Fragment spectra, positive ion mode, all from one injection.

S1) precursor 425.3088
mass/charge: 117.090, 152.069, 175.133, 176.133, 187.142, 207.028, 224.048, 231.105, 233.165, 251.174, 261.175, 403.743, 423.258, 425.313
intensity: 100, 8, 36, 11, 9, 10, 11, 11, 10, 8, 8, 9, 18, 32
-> [M+H]+ of C21H44O8, probably PPG (7), CC(O)COC(C)COC(C)COC(C)COC(C)COC(C)COC(C)CO. Estimated probability 0.82. RT = 4.2 min.
Structure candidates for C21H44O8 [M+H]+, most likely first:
PPG (7), CC(O)COC(C)COC(C)COC(C)COC(C)COC(C)COC(C)CO (0.82)
none of these (0.18)

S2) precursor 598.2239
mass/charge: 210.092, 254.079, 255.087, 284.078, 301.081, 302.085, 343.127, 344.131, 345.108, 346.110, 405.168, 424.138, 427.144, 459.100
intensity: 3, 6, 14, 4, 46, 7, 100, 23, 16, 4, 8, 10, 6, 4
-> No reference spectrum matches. Ranked ion formulas (unconfirmed): C26H36N3O13+ (score 0.23, explains 100%); C31H36NO11+ (score 0.09, explains 97%). RT = 4.2 min

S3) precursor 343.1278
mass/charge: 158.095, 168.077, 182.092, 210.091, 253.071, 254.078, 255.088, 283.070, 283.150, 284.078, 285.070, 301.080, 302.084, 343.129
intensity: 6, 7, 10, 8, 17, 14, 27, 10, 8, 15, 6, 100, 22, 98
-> Likely formula C18H18N2O5 ([M+H]+, ion C18H19N2O5+). Estimated probability 0.72. RT = 4.2 min

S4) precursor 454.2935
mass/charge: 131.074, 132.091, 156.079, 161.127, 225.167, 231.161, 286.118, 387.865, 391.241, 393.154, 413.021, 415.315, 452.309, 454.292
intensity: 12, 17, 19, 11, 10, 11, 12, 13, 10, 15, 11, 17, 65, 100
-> Composition C26H41NNaO4+; not identified further. This ion alone may not settle the call. RT = 4.2 min

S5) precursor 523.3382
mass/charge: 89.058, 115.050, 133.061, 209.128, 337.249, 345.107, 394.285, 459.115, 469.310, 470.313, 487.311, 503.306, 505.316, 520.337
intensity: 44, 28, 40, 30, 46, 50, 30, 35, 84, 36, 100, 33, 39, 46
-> Best ion formula, uncertain: C28H47N2O7+. Estimated probability 0.57. RT = 4.2 min

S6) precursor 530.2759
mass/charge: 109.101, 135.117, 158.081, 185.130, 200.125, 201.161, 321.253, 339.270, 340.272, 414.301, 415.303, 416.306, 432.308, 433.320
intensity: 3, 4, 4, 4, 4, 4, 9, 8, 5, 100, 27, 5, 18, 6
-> [M+H]+ of C26H43NO8S; probably glycodeoxycholic acid 3-sulfate, CC(CCC(=O)NCC(=O)O)C1CCC2C3CCC4CC(OS(=O)(=O)O)CCC4(C)C3CC(O)C12C or a near isomer. Likely class: Steroids and steroid derivatives. Estimated probability 0.78. RT = 4.2 min.
Structure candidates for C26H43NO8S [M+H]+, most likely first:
glycodeoxycholic acid 3-sulfate, CC(CCC(=O)NCC(=O)O)C1CCC2C3CCC4CC(OS(=O)(=O)O)CCC4(C)C3CC(O)C12C (0.36)
CC(CCC(=O)NCC(=O)O)C1CCC2C3C(O)CC4CC(OS(=O)(=O)O)CCC4(C)C3CCC12C (0.08)
glycochenodeoxycholic acid 7-sulfate, CC(CCC(=O)NCC(=O)O)C1CCC2C3C(OS(=O)(=O)O)CC4CC(O)CCC4(C)C3CCC12C (0.05)
none of these (0.51)

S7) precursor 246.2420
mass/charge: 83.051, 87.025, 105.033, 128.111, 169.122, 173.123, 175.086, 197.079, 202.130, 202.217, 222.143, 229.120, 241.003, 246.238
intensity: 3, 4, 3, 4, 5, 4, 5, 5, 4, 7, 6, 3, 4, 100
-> Best ion formula, uncertain: C14H32NO2+. A better scan would help confirm this. RT = 4.3 min

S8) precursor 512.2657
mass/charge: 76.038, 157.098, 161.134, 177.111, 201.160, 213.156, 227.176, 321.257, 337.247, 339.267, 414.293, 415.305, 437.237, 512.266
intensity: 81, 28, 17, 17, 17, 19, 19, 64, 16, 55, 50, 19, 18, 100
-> Best ion formula, uncertain: C26H42NO7S+. A better scan would help confirm this. Estimated probability 0.84. RT = 4.3 min.
Structure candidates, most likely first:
CC(CCC(=O)NCC(=O)O)C1CCC2C3CC=C4CC(OS(=O)(=O)O)CCC4(C)C3CCC12C as [M+H]+ (0.07)
CC(CCC(=O)NCC(=O)O)C1CCC2C3C(O)CC4CC(OS(=O)(=O)O)CCC4(C)C3CCC12C as [M+H-H2O]+ (0.04)
glycodeoxycholic acid 3-sulfate, CC(CCC(=O)NCC(=O)O)C1CCC2C3CCC4CC(OS(=O)(=O)O)CCC4(C)C3CC(O)C12C as [M+H-H2O]+ (0.03)
none of these (0.86)

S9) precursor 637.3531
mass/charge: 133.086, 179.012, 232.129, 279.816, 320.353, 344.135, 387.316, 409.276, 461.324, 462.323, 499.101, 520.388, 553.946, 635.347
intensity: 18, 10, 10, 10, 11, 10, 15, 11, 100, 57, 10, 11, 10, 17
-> Likely formula C32H54O11 ([M+Na]+, ion C32H54NaO11+). A better scan would help confirm this. Estimated probability 0.72. RT = 4.3 min

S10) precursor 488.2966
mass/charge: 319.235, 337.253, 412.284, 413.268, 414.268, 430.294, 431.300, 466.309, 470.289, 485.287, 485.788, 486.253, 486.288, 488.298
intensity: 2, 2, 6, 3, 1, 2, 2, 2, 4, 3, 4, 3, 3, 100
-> Tentatively glycocholic acid, CC(CCC(=O)NCC(=O)O)C1CCC2C3C(O)CC4CC(O)CCC4(C)C3CC(O)C12C or a related isomer (C26H43NO6, [M+Na]+). Likely class: Steroids and steroid derivatives. Estimated probability 0.58. RT = 4.3 min

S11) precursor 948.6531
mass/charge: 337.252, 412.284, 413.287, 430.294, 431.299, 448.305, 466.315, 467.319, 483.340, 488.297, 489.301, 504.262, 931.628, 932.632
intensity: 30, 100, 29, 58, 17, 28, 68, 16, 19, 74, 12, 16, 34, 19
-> Tentatively glycohyocholic acid, CC(CCC(=O)NCC(=O)O)C1CCC2C3C(O)C(O)C4CC(O)CCC4(C)C3CCC12C or a related isomer (C26H43NO6, [2M+NH4]+). This ion alone may not settle the call. Estimated probability 0.52. RT = 4.3 min

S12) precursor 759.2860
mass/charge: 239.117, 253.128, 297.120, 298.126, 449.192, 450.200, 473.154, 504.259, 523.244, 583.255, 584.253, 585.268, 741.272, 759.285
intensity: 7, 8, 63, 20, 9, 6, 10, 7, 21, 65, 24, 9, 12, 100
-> Likely formula C39H42N4O12 ([M+H]+, ion C39H43N4O12+). Likely class: Tetrapyrroles and derivatives. A better scan would help confirm this. Estimated probability 0.74. RT = 4.4 min

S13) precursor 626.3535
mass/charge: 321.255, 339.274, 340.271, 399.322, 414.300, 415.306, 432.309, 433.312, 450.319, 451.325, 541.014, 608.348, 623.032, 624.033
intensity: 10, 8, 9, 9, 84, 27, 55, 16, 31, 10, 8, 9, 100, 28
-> Likely formula C32H51NO11 ([M+H]+, ion C32H52NO11+). RT = 4.4 min

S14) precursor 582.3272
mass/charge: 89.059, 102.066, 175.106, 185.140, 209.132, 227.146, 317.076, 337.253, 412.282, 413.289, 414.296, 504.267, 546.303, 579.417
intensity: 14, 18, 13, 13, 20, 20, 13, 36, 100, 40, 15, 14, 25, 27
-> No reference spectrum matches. No formula scored well. Mass differences fit 2 H2O to 546.303. Fragments with one fitting formula: 89.059 C4H9O2+. RT = 4.4 min

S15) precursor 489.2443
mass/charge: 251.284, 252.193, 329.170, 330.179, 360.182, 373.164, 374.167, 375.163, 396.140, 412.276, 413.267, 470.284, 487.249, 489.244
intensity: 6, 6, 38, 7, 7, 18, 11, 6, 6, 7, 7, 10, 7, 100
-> Best ion formula, uncertain: C25H38NaO8+. A better scan would help confirm this. RT = 4.4 min

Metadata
Source: Homo sapiens
Instrument: maXis impact HD
Run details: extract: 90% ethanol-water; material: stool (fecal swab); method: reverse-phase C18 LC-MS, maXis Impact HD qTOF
Dataset: American Gut Phase 1 - Metabolomics
Keywords: human, stool, fecal, metabolome
